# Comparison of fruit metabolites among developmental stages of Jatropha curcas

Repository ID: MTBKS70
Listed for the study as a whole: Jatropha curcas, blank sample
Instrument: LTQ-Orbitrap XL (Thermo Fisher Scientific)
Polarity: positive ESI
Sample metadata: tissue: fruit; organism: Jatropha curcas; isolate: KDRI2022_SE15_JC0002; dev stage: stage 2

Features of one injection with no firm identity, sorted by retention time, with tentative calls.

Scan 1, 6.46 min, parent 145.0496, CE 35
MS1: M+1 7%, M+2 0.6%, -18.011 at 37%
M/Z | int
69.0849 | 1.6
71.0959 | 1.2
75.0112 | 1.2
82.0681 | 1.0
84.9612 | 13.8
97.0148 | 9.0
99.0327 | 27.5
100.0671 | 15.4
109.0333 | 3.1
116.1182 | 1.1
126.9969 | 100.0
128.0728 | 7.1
Best ion formula, uncertain: C6H9O4+. A better scan would help confirm this. Some main peaks are unassigned, so the spectrum may be mixed.

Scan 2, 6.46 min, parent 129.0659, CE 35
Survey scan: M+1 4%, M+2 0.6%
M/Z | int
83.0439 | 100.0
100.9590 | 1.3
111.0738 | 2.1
Best ion formula, uncertain: C5H9N2O2+. A better scan would help confirm this. Some main peaks are unassigned, so the spectrum may be mixed.

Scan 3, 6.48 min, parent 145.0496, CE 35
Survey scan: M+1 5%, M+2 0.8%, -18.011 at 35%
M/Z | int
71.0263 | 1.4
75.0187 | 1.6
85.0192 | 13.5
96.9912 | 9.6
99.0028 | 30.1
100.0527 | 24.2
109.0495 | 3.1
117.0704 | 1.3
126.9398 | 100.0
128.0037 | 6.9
Best ion formula, uncertain: C6H9O4+. A better scan would help confirm this. Some main peaks are unassigned, so the spectrum may be mixed.

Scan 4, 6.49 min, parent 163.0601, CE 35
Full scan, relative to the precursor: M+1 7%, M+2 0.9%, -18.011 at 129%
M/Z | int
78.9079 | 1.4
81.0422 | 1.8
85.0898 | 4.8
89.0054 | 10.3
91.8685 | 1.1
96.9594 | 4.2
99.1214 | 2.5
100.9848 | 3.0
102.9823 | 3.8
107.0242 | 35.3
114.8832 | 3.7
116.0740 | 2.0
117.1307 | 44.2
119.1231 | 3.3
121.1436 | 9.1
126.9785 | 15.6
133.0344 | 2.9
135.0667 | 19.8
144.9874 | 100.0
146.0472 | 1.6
Best ion formula, uncertain: C6H11O5+. This ion alone may not settle the call. Some main peaks are unassigned, so the spectrum may be mixed.

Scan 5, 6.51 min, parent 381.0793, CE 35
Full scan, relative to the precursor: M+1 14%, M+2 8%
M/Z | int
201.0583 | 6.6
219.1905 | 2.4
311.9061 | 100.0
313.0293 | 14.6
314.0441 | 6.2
Likely inorganic or metal-containing ion. A better scan would help confirm this. Estimated probability 0.78.

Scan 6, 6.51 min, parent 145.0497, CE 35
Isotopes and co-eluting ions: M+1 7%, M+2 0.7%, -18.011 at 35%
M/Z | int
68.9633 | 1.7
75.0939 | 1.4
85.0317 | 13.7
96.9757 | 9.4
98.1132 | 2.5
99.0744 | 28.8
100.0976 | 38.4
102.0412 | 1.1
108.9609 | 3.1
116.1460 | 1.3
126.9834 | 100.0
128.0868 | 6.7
Best ion formula, uncertain: C6H9O4+. A better scan would help confirm this. Some main peaks are unassigned, so the spectrum may be mixed.

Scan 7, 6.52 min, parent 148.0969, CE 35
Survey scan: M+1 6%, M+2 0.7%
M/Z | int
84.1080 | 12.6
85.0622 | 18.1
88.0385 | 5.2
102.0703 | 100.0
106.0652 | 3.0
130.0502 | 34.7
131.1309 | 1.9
Best ion formula, uncertain: C6H14NO3+. A better scan would help confirm this. Some main peaks are unassigned, so the spectrum may be mixed.

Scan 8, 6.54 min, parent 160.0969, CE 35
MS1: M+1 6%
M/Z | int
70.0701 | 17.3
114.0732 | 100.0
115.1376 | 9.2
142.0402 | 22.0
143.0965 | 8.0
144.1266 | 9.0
The ion is C7H14NO3+. A better scan would help confirm this. Some main peaks are unassigned, so the spectrum may be mixed.

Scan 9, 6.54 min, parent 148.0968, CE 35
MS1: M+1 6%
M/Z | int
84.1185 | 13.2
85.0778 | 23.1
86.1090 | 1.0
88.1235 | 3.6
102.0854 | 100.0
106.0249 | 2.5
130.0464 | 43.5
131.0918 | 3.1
Best ion formula, uncertain: C6H14NO3+. Some main peaks are unassigned, so the spectrum may be mixed.

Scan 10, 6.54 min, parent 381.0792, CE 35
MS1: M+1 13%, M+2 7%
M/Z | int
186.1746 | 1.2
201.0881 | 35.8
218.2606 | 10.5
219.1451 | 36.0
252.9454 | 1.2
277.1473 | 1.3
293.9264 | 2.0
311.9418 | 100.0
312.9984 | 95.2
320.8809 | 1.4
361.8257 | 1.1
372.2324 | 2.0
Likely inorganic or metal-containing ion. A better scan would help confirm this. Estimated probability 0.78.

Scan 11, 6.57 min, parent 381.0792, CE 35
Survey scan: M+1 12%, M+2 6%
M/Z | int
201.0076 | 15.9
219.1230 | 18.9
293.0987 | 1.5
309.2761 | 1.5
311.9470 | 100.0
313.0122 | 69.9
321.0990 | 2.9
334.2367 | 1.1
Likely inorganic or metal-containing ion. A better scan would help confirm this. Estimated probability 0.78.

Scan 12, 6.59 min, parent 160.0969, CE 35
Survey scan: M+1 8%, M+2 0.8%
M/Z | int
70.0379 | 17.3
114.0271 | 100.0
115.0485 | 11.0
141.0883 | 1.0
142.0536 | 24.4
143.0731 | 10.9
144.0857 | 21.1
Best ion formula, uncertain: C7H14NO3+. Some main peaks are unassigned, so the spectrum may be mixed.

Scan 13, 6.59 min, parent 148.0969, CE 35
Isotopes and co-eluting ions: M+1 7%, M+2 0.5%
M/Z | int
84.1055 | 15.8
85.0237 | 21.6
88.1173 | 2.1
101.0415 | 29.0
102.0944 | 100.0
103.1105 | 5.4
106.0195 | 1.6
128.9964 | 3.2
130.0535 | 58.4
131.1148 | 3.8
Best ion formula, uncertain: C6H14NO3+. Some main peaks are unassigned, so the spectrum may be mixed.

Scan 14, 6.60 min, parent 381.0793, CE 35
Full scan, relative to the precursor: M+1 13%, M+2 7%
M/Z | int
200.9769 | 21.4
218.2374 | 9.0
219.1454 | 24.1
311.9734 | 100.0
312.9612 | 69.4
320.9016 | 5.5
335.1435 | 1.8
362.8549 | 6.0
Likely inorganic or metal-containing ion. Estimated probability 0.80.

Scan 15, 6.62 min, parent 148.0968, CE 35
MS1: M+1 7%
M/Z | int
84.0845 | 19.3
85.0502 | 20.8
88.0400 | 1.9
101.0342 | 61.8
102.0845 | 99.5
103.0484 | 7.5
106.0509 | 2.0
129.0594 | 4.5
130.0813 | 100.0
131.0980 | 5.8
The ion is C6H14NO3+. Some main peaks are unassigned, so the spectrum may be mixed.

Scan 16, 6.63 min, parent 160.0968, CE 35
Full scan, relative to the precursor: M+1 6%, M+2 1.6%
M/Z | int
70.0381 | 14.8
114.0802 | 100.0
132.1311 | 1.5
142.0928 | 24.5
Best ion formula, uncertain: C7H14NO3+. A better scan would help confirm this. Some main peaks are unassigned, so the spectrum may be mixed.
